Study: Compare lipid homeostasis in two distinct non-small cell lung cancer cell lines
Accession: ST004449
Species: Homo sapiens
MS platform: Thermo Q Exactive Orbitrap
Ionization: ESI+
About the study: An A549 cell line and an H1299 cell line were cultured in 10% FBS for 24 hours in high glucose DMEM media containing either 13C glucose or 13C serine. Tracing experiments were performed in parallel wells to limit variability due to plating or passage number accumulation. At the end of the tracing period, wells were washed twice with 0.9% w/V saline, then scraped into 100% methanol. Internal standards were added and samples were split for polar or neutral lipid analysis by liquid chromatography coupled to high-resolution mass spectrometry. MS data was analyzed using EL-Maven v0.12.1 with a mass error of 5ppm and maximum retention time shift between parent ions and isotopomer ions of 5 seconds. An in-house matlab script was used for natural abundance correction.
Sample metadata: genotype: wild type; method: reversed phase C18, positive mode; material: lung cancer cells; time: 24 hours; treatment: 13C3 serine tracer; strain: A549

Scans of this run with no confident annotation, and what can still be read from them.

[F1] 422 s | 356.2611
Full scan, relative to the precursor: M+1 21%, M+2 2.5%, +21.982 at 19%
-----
    356.260|100 <C20H38NO2S+ precursor>
    333.221|7
    310.254|24
    267.213|14 <C17H31S+ loss of C3H7NO2>
    252.267|37
    199.886|7
    123.116|7 <C9H15+>
    121.101|8 <C9H13+>
    107.085|11 <C8H11+>
    97.101|15 <C7H13+>
    95.085|40 <C7H11+>
    93.070|12 <C7H9+>
    87.026|11 <C4H7S+>
    83.085|24 <C6H11+>
    81.070|25 <C6H9+>
    79.054|6 <C6H7+>
    76.021|9 <C2H6NS+>
    69.070|21 <C5H9+>
    67.054|13 <C5H7+>
    57.070|11 <C4H9+>
    55.054|10 <C4H7+>
-----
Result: Ion formula probably C20H38NO2S+. (p = 0.67).
Structure candidates for C20H37NO2S [M+H]+, most likely first: CCCCCCCCC=CCCCCCCC1NC(C(=O)O)CS1 (in silico), p=20%; something else, p=80%

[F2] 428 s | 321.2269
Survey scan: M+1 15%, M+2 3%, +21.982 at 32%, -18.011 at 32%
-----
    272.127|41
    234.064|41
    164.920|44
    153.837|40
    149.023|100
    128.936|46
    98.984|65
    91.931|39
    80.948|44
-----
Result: Ion formula probably C16H33O6+. Some main peaks are unassigned, so the spectrum may be mixed.

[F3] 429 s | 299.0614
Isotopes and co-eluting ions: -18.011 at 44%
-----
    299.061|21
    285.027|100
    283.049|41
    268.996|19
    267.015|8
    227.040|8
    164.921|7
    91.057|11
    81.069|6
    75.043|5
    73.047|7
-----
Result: Fragments with one fitting formula: 81.069 C6H9+, 75.043 C3H7O2+.

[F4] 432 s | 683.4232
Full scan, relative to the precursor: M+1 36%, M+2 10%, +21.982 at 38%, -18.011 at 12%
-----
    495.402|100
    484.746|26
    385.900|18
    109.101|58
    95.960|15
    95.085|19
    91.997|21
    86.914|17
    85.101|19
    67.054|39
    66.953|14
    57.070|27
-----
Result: Fragments with one fitting formula: 109.101 C8H13+, 85.101 C6H13+, 67.054 C5H7+, 57.070 C4H9+. Formula candidates: C32H64N2O11P+, score 0.21.

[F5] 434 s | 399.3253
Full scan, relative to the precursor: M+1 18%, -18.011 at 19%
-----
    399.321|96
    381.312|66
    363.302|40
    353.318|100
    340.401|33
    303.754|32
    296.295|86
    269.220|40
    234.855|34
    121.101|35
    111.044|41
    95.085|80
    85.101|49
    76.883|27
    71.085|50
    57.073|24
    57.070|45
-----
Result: Fragments with one fitting formula: 121.101 C9H13+, 111.044 C6H7O2+, 95.085 C7H11+, 85.101 C6H13+, 71.085 C5H11+, 57.070 C4H9+.

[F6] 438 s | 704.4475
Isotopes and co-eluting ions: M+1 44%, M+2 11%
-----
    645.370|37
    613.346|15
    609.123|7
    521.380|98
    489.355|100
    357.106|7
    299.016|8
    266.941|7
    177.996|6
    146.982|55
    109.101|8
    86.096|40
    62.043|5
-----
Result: Fragments with one fitting formula: 109.101 C8H13+, 86.096 C5H12N+. Possible markers: 86.096 (leucine or isoleucine immonium).

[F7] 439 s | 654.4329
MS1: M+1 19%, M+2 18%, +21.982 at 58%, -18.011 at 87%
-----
    553.569|2
    356.067|2
    184.073|100 <C5H15NO4P+>
    86.096|6 <C5H12N+>
-----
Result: Ion formula probably C32H65NO10P+. (p = 0.67)

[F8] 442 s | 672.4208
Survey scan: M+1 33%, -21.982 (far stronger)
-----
    613.350|26
    557.384|14 <C30H56NO6P+•>
    489.354|100 <C28H50NaO5+>
    436.784|12
    271.849|13
    257.905|12
    146.982|28 <C2H5NaO4P+>
    133.086|18
    89.060|49
    86.096|13 <C5H12N+>
    85.101|19 <C6H13+>
    70.969|9
    57.070|12 <C4H9+>
    52.954|9
-----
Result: A weak lead: PC 25:1;O, C33H64NO9P, [M+Na]+. (p = 0.64)

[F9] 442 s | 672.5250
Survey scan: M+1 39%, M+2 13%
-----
    613.347|31
    489.357|99
    218.915|20
    146.982|30
    133.086|46 <C6H13O3+>
    123.995|16
    113.895|19
    89.060|100 <C4H9O2+>
    86.096|28
    85.101|22 <C6H13+>
    73.065|17 <C4H9O+>
    71.086|25 <C5H11+>
    57.070|45 <C4H9+>
    50.013|13
-----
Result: Ion formula probably C34H74NO11+. (p = 0.71)

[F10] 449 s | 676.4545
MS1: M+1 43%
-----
    663.860|4
    653.304|4
    645.900|4
    636.760|4
    581.153|4
    505.686|4
    484.466|4
    373.185|5
    217.111|4
    184.200|4
    184.073|100 <C5H15NO4P+>
    184.011|4
    155.908|4
    144.142|5
    125.000|4 <C2H6O4P+>
    106.127|3
    91.998|4
    86.096|9 <C5H12N+>
-----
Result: Ion formula probably C35H67NO9P+. Class: Glycerophospholipids. (p = 0.74)

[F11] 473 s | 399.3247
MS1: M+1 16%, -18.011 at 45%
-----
    381.312|100
    363.303|57 <C27H39+ loss of 2 H2O>
    341.280|34
    238.177|28
    213.032|28
    129.055|43
    123.117|27 <C9H15+>
    121.100|33 <C9H13+>
    109.101|37 <C8H13+>
    97.101|41 <C7H13+>
    95.085|50 <C7H11+>
    83.085|31 <C6H11+>
    71.085|38 <C5H11+>
    57.070|36 <C4H9+>
-----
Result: Ion formula probably C27H43O2+. (p = 0.55).
Structure candidates for C27H44O3 [M+H-H2O]+, most likely first: Calcitriol, C=C1C(=CC=C2CCCC3(C)C2CCC3C(C)CCCC(C)(C)O)CC(O)CC1O, p=32%; epoxy-7alpha-hydroxycholesterol, CC(CCC1OC1(C)C)C1CCC2C3C(O)C=C4CC(O)CCC4(C)C3CCC12C, p=11%; something else, p=57%

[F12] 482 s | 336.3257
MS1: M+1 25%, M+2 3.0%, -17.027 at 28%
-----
    336.324|34 <C22H42NO+ precursor>
    319.299|81 <C22H39O+ loss of NH3>
    301.289|23 <C22H37+ loss of H2O + NH3>
    271.959|16
    211.827|18
    174.159|19
    149.133|30 <C11H17+>
    135.117|28 <C10H15+>
    133.101|39 <C10H13+>
    128.107|19 <C7H14NO+>
    123.117|57 <C9H15+>
    123.080|15 <C8H11O+>
    121.101|41 <C9H13+>
    114.091|23 <C6H12NO+>
    109.101|56 <C8H13+>
    97.101|56 <C7H13+>
    95.085|100 <C7H11+>
    93.070|25 <C7H9+>
    91.055|16 <C7H7+>
    83.085|67 <C6H11+>
    81.070|70 <C6H9+>
    71.085|21 <C5H11+>
    69.070|68 <C5H9+>
    67.054|34 <C5H7+>
    57.070|34 <C4H9+>
    55.054|27 <C4H7+>
-----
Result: A weak lead: FA 22:2 amide, C22H41NO, [M+H]+. (p = 0.60)

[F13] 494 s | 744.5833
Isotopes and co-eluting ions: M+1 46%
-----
    272.758|12
    133.086|50 <C6H13O3+>
    117.091|12 <C6H13O2+>
    97.021|10
    89.060|100 <C4H9O2+>
    85.101|18 <C6H13+>
    83.085|14 <C6H11+>
    73.065|10 <C4H9O+>
    71.085|26 <C5H11+>
    57.070|21 <C4H9+>
    53.914|9
-----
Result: Tentatively CCCCCCCCCCCCCCCCOCCOCCOCCOCCOCCOCCOCCOCCOCCOCCOCCO or a related isomer (C38H78O12, [M+NH4]+). Class: Organooxygen compounds. (p = 0.62).
Structure candidates for C38H78O12 [M+NH4]+, most likely first: CCCCCCCCCCCCCCCCOCCOCCOCCOCCOCCOCCOCCOCCOCCOCCOCCO, p=62%; something else, p=38%

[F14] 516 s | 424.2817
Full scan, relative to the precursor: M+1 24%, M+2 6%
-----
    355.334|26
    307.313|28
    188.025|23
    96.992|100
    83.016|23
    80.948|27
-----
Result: Formula candidates: C20H43NO6P+, score 0.26.

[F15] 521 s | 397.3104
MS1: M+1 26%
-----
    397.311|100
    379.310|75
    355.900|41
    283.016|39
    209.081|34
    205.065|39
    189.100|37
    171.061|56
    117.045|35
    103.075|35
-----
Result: Ion formula probably C27H41O2+. Another ion of the same compound would help confirm this. Some main peaks are unassigned, so the spectrum may be mixed.

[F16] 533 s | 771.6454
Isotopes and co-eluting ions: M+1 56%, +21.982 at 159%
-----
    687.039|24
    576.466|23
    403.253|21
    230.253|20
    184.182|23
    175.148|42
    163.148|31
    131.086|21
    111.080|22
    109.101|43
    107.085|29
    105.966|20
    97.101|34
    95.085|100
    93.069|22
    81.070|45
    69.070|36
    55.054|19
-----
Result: Fragments with one fitting formula: 163.148 C12H19+, 131.086 C10H11+, 111.080 C7H11O+, 109.101 C8H13+, 107.085 C8H11+, 97.101 C7H13+, 95.085 C7H11+, 93.069 C7H9+, 81.070 C6H9+, 69.070 C5H9+, 55.054 C4H7+.
